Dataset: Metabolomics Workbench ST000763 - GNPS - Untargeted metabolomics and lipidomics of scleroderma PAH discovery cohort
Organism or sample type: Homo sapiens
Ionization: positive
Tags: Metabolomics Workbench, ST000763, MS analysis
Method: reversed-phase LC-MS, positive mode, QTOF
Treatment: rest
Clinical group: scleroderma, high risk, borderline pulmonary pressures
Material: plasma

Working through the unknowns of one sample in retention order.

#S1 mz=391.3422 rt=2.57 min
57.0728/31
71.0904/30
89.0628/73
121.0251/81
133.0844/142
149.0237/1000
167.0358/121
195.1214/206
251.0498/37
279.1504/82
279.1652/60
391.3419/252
The ion is C22H47O5+. A better scan would help confirm this.

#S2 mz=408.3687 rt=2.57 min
89.0610/169
133.0857/177
151.0960/32
177.1129/75
195.1230/1000 (C8H19O5+)
391.3430/706 (C22H47O5+ (loss of NH3))
408.3694/517 (C22H50NO5+ precursor)
Tentatively 2-[2-[2-(2-tetradecoxyethoxy)ethoxy]ethoxy]ethanol, CCCCCCCCCCCCCCOCCOCCOCCOCCO or a related isomer (C22H46O5, [M+NH4]+). Likely class: Organooxygen compounds.
Ranked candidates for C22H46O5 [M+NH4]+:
  2-[2-[2-(2-tetradecoxyethoxy)ethoxy]ethoxy]ethanol, CCCCCCCCCCCCCCOCCOCCOCCOCCO, p=0.51
  something else, p=0.49

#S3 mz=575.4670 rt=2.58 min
95.0912/30
100.1121/53
119.0841/41
121.1002/25
187.1448/31
249.1904/36
265.2150/37 (C17H29O2+)
279.2320/38 (C18H31O2+)
389.3410/45 (C26H45O2+)
399.3248/61 (C27H43O2+)
403.3552/211 (C27H47O2+)
433.3595/47
443.3643/96
461.3602/155 (C29H49O4+)
515.3355/207
521.4227/139 (C32H57O5+ (loss of C4H6))
531.2680/70
539.4559/88
557.4578/710 (C36H61O4+ (loss of H2O))
575.4655/1000 (C36H63O5+ precursor)
Tentative composition C36H63O5+.

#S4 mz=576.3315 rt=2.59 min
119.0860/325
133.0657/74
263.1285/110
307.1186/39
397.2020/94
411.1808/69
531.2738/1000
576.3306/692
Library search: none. Candidate ion formulas, none certain: C35H46NO6+ 0.39. Precursor loses C2H7N to 531.2738. Low-mass fragments fit 119.0860 C9H11+.

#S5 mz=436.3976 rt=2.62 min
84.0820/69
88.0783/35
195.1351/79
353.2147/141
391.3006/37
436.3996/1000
Tentative composition C24H54NO5+. A better scan would help confirm this.

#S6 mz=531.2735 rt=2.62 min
119.0863/604 (C9H11+)
133.0650/110 (C9H9O+)
235.1459/29
243.1036/25 (C15H15O3+)
263.1296/92 (C15H19O4+)
307.1185/40 (C16H19O6+)
397.2036/100 (C24H29O5+)
411.1794/65 (C24H27O6+)
531.2745/1000 (C33H39O6+ precursor)
Tentative composition C33H39O6+. Another ion of the same compound would help confirm this.

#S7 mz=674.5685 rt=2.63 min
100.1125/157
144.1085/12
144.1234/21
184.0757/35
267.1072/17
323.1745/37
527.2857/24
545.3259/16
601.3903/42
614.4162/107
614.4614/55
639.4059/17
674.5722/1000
Tentative composition C42H76NO5+. A better scan would help confirm this.

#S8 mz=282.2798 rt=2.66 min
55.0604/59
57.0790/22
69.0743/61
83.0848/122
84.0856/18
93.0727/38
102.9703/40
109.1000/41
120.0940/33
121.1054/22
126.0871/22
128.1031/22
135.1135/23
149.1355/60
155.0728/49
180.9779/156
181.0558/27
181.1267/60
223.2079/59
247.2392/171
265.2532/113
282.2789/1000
The ion is C18H36NO+.

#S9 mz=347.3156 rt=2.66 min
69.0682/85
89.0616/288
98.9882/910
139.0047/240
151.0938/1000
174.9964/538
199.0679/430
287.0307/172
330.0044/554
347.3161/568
The ion is C20H43O4+. A better scan would help confirm this.

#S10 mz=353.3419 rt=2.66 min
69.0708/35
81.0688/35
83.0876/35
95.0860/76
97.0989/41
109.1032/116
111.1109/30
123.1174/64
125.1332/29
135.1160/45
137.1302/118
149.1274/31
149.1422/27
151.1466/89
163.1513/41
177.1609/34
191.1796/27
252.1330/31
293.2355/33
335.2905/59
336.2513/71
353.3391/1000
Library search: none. No formula scored well. Low-mass fragments fit 125.1332 C9H17+, 123.1174 C9H15+, 95.0860 C7H11+, 69.0708 C5H9+.

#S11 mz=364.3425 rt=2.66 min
89.0605/226
133.0854/90
151.0970/1000 (C6H15O4+)
347.3154/420 (C20H43O4+ (loss of NH3))
364.3415/377 (C20H46NO4+ precursor)
Likely 2-[2-(2-tetradecoxyethoxy)ethoxy]ethanol, CCCCCCCCCCCCCCOCCOCCOCCO or a close isomer (C20H42O4, [M+NH4]+). Likely class: Organooxygen compounds.
Ranked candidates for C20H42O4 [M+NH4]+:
  2-[2-(2-tetradecoxyethoxy)ethoxy]ethanol, CCCCCCCCCCCCCCOCCOCCOCCO, p=0.72
  something else, p=0.28

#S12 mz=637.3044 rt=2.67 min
337.0225/50
393.0871/54 (C15H23O8P2+)
469.1184/30 (C21H27O8P2+)
525.1811/170 (C25H35O8P2+)
581.2432/569 (C29H43O8P2+ (loss of C4H8))
637.3054/1000 (C33H51O8P2+ precursor)
Tentative composition C33H51O8P2+. Another ion of the same compound would help confirm this.

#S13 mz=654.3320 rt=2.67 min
337.0232/31
393.0856/35
525.1807/120 (C25H35O8P2+)
581.2427/405 (C29H43O8P2+ (loss of C4H11N))
637.3056/1000 (C33H51O8P2+ (loss of NH3))
654.3336/177 (C33H54NO8P2+ precursor)
Tentative composition C33H54NO8P2+.
Ranked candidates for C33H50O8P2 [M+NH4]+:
  CC(C)(C)c1ccc(OP2(=O)OCC3(CO2)COP(=O)(Oc2ccc(C(C)(C)C)cc2C(C)(C)C)OC3)c(C(C)(C)C)c1, p=0.38
  something else, p=0.62

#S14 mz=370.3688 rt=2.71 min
69.0722/30
109.1019/45 (C8H13+)
123.1166/53 (C9H15+)
137.1327/34
151.1486/47 (C11H19+)
310.2150/41
353.3415/1000 (C23H45O2+ (loss of NH3))
370.3678/112 (C23H48NO2+ precursor)
C23H48NO2+; most likely C23H44O2 as [M+NH4]+. No structure assigned.

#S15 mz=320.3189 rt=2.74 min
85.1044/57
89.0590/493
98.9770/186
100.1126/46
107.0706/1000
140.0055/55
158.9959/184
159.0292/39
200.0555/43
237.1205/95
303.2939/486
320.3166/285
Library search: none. No formula scored well. Precursor loses NH3 to 303.2939. Low-mass fragments fit 107.0706 C4H11O3+, 89.0590 C4H9O2+.

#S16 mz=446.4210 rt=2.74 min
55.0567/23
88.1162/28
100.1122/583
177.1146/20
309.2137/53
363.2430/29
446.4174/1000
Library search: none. Candidate ion formulas, none certain: C26H56NO4+ 0.28. Low-mass fragments fit 100.1122 C6H14N+.

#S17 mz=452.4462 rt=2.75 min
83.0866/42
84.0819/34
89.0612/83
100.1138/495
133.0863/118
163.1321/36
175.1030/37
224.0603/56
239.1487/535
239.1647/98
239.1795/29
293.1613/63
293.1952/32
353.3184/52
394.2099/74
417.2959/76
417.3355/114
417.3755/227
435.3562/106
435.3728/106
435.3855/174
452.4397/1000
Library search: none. No formula scored well. Low-mass fragments fit 163.1321 C8H19O3+, 84.0819 C5H10N+, 83.0866 C6H11+.

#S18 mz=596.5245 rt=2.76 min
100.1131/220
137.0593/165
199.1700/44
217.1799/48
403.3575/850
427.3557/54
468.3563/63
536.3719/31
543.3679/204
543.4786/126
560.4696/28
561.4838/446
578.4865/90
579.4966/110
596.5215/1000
Tentative composition C36H70NO5+. Another ion of the same compound would help confirm this.

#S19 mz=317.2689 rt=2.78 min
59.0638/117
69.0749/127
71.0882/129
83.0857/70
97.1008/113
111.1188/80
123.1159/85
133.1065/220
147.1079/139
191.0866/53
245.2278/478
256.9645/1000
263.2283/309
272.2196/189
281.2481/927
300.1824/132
C18H37O4+; most likely C18H36O4 as [M+H]+. No structure assigned.

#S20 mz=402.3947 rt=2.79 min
83.0841/106
100.1123/1000 (C6H14N+)
100.1331/31
342.0826/143
349.3438/116
367.2476/119
402.3936/852 (C24H52NO3+ precursor)
Tentative composition C24H52NO3+. A better scan would help confirm this.
Ranked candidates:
  24-hydroxytetracosanoate, O=C(O)CCCCCCCCCCCCCCCCCCCCCCCO as [M+NH4]+, p=0.11
  CC(C)CN(C)COC(C)CC(OC(C)(C)CCOC(C)C(C)C)C(C)(C)C as [M+H]+, p=0.11
  5-hydroxytetracosanoic acid, CCCCCCCCCCCCCCCCCCCC(O)CCCC(=O)O as [M+NH4]+, p=0.05
  hydroxytetracosanoate, CCCCCCCCCCCCCCCCCCCCCCC(O)C(=O)O as [M+NH4]+, p=0.03
  something else, p=0.70

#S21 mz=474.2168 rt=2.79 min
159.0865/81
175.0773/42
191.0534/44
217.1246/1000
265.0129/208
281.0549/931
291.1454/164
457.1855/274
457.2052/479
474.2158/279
Reads as siloxane background ion.

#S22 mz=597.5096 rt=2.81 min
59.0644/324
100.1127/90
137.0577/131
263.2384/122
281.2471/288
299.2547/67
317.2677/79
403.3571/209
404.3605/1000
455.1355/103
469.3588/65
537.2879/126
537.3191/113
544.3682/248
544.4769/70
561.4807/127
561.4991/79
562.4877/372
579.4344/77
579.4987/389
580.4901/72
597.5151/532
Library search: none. No formula scored well. Precursor loses H2O to 579.4987. Low-mass fragments fit 100.1127 C6H14N+.
